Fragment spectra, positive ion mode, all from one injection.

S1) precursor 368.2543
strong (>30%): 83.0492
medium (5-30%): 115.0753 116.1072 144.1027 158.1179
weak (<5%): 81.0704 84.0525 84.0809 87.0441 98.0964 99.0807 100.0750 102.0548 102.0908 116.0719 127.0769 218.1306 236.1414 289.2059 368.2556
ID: Tentative formulas, best first: C19H34N3O4+ 0.29. RT = 2.9 min

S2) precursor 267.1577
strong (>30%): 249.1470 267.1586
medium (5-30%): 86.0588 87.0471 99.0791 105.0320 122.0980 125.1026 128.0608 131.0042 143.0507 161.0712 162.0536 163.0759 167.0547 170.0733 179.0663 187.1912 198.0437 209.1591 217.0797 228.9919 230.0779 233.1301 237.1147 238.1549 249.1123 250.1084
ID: Tentative composition C15H23O4+. This scan alone may not settle the call. RT = 2.8 min

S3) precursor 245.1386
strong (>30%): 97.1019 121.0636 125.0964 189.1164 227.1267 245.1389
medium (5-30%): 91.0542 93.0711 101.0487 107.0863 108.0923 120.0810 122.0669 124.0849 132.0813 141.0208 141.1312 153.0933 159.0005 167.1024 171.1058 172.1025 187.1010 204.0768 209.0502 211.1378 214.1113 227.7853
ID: Fragments with one fitting formula: 132.0813 C9H10N+, 120.0810 C8H10N+, 107.0863 C8H11+, 97.1019 C7H13+, 93.0711 C7H9+. Often a marker: 120.0810 (phenylalanine immonium); isomers are possible. RT = 3.0 min

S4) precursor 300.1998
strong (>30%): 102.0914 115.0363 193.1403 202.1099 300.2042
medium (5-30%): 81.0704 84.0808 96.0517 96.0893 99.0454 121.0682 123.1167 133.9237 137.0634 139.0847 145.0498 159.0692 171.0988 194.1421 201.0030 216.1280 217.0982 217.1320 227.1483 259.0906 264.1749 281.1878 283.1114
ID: Fragments with one fitting formula: 99.0454 C5H7O2+, 84.0808 C5H10N+, 81.0704 C6H9+. Often a marker: 84.0808 (lysine or pipecolate immonium); isomers are possible. RT = 2.8 min

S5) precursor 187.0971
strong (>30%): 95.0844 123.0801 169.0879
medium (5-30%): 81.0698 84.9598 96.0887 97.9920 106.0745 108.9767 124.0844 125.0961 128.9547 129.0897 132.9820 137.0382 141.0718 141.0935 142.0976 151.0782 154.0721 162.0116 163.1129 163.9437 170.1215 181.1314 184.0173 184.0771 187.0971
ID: C9H15O4+; most likely C9H14O4 as [M+H]+. No structure assigned. RT = 2.8 min

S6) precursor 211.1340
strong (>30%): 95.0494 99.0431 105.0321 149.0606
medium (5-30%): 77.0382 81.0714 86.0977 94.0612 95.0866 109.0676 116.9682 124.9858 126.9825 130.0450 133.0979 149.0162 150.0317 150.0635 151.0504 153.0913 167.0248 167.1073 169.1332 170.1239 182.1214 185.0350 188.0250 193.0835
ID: Fragments with one fitting formula: 95.0866 C7H11+, 86.0977 C5H12N+, 81.0714 C6H9+. RT = 2.8 min

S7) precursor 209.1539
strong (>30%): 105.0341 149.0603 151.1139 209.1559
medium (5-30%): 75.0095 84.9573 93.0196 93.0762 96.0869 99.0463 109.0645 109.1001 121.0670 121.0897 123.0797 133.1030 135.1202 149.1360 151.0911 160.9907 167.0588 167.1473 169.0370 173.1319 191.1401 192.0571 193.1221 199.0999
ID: The ion is C13H21O2+. RT = 3.0 min

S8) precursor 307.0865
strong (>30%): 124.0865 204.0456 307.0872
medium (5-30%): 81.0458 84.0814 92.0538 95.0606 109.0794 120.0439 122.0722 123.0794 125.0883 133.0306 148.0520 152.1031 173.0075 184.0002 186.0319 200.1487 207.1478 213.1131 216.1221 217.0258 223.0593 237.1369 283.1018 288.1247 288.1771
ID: C13H15N4O3S+; most likely C13H14N4O3S as [M+H]+. No structure assigned. This scan alone may not settle the call. Estimated probability 0.86. RT = 2.8 min.
Peak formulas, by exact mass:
  81.0458 C4H5N2+
  84.0814 C5H10N+
  92.0538 C3H10NS+
  95.0606 C5H7N2+
  120.0439 C7H6NO+
  122.0722 C6H8N3+
  123.0794 C6H9N3+•
  124.0865 C6H10N3+
  148.0520 C7H6N3O+
  186.0319 C11H6O3+•
  204.0456 C6H10N3O3S+
  213.1131 C12H13N4+
  307.0872 C13H15N4O3S+ precursor
Ranked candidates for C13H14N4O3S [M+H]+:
  formylsulfamethin, Cc1cc(NS(=O)(=O)c2ccc(NC=O)cc2)nc(C)n1 17%
  Cc1cc(C)nc(NS(=O)(=O)c2ccc(NC=O)cc2)n1 10%
  C=Nc1ccc(S(=O)(=O)Nc2nc(C)cc(C)n2)cc1O (in silico) 7%
  4-[(4,6-dimethylpyrimidin-2-yl)sulfamoyl]benzamide, Cc1cc(C)nc(NS(=O)(=O)c2ccc(C(N)=O)cc2)n1 4%
  not listed 62%

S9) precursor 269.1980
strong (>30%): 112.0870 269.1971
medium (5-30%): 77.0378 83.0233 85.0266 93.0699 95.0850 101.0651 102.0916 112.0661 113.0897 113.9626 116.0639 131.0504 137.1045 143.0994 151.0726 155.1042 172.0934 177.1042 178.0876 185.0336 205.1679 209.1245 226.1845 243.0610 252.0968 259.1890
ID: Fragments with one fitting formula: 93.0699 C7H9+, 83.0233 C3H3N2O+. Tentative formulas, best first: C13H25N4O2+ 0.21. RT = 2.8 min

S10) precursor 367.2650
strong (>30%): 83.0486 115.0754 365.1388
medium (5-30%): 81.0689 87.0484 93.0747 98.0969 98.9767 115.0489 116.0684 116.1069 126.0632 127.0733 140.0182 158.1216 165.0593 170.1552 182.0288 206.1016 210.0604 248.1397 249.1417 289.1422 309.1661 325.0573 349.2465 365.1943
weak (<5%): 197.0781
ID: Fragments with one fitting formula: 98.0969 C6H12N+. RT = 3.0 min

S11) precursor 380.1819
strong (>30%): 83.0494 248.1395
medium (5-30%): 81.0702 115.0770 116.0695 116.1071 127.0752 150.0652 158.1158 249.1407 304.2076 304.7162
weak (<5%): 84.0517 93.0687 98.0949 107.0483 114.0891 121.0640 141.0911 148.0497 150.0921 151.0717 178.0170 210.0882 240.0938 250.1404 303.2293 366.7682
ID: Tentative composition C18H26N3O6+. This scan alone may not settle the call. Estimated probability 0.74. RT = 3.0 min.
Peak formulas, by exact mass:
  81.0702 C6H9+
  83.0494 C5H7O+
  116.1071 C6H14NO+
  127.0752 C7H11O2+
  248.1395 C13H18N3O2+

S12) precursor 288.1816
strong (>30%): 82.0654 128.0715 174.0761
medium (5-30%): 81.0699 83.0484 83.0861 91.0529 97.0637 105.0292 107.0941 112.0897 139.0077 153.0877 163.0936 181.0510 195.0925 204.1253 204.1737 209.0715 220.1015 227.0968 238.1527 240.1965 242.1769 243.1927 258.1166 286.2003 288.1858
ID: C14H26NO5+; most likely C14H25NO5 as [M+H]+. No structure assigned. Estimated probability 0.83. RT = 2.9 min.
Peak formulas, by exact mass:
  81.0699 C6H9+
  82.0654 C5H8N+
  83.0484 C5H7O+
  83.0861 C6H11+
  128.0715 C6H10NO2+
  174.0761 C7H12NO4+
  204.1253 C9H18NO4+
  242.1769 C13H24NO3+

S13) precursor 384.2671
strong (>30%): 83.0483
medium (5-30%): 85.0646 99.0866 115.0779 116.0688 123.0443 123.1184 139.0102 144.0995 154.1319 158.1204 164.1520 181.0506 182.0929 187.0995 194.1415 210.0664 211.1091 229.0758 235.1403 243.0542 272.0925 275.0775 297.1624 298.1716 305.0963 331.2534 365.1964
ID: Fragments with one fitting formula: 123.1184 C9H15+. RT = 2.8 min

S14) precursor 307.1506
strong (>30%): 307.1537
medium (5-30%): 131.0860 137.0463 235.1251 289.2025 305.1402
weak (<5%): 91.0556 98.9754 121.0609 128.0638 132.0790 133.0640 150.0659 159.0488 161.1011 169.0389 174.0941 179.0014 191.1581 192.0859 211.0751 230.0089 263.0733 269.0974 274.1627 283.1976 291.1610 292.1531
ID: Tentative composition C15H24NaO5+. This scan alone may not settle the call. RT = 3.0 min

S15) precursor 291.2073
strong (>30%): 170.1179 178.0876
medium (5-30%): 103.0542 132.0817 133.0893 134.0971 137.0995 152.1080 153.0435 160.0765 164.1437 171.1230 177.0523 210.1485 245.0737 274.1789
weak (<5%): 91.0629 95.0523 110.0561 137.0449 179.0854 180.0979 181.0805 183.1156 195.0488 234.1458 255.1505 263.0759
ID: Tentative composition C17H27N2O2+. Estimated probability 0.81. RT = 3.0 min.
Peak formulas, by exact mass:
  103.0542 C8H7+
  132.0817 C9H10N+
  133.0893 C9H11N+•
  134.0971 C9H12N+
  152.1080 C9H14NO+
  160.0765 C10H10NO+
  164.1437 C11H18N+
  170.1179 C9H16NO2+
  178.0876 C10H12NO2+
  210.1485 C12H20NO2+

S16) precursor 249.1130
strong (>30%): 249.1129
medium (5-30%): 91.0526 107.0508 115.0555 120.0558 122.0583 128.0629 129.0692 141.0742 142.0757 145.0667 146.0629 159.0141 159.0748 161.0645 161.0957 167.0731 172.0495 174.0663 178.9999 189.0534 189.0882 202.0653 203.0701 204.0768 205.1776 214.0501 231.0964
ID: Tentative composition C14H17O4+. RT = 2.9 min

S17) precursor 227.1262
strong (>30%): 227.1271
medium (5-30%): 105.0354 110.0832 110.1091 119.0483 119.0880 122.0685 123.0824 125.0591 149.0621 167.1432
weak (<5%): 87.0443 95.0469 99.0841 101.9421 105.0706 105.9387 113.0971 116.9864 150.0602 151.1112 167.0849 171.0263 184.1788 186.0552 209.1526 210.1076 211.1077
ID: The ion is C10H20NaO4+. Another ion of the same compound would help confirm this. RT = 2.9 min

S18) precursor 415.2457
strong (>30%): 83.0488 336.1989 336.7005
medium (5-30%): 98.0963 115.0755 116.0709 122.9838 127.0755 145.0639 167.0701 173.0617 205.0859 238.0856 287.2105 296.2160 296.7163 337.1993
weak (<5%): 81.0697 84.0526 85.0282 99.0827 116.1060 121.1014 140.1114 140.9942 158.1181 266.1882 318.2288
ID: Fragments with one fitting formula: 116.0709 C5H10NO2+, 98.0963 C6H12N+. RT = 2.9 min

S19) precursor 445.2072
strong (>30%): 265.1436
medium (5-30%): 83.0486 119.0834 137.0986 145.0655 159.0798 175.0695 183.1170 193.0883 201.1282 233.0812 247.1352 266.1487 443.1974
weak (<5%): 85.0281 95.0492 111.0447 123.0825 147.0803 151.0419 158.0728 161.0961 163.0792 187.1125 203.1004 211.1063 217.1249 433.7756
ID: [M+H]+ of C21H32O10; a weak lead is dihydrophaseic acid 4-O-glucoside, CC(C=CC1(O)C2(C)COC1(C)CC(OC1OC(CO)C(O)C(O)C1O)C2)=CC(=O)O or something close to it. Estimated probability 0.52. RT = 2.8 min.
Peak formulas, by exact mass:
  83.0486 C5H7O+
  85.0281 C4H5O2+
  111.0447 C6H7O2+
  145.0655 C10H9O+
  159.0798 C11H11O+
  183.1170 C14H15+
  187.1125 C13H15O+
  201.1282 C14H17O+
  233.0812 C13H13O4+
  247.1352 C15H19O3+
  265.1436 C15H21O4+
Ranked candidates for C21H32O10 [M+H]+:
  dihydrophaseic acid 4-O-glucoside, CC(C=CC1(O)C2(C)COC1(C)CC(OC1OC(CO)C(O)C(O)C1O)C2)=CC(=O)O 52%
  not listed 48%

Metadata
Source: Homo sapiens
Instrument: maXis
Preparation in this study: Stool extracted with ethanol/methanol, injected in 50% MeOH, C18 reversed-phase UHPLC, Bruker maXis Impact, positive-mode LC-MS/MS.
Extract: ethanol extraction
Recent antibiotic use: <1 week
Material: stool
Title: CMI - UVA Fecal Metabolomics 10.11.2018
Tags: CMI, GNPS, Fecal, Metabolomics
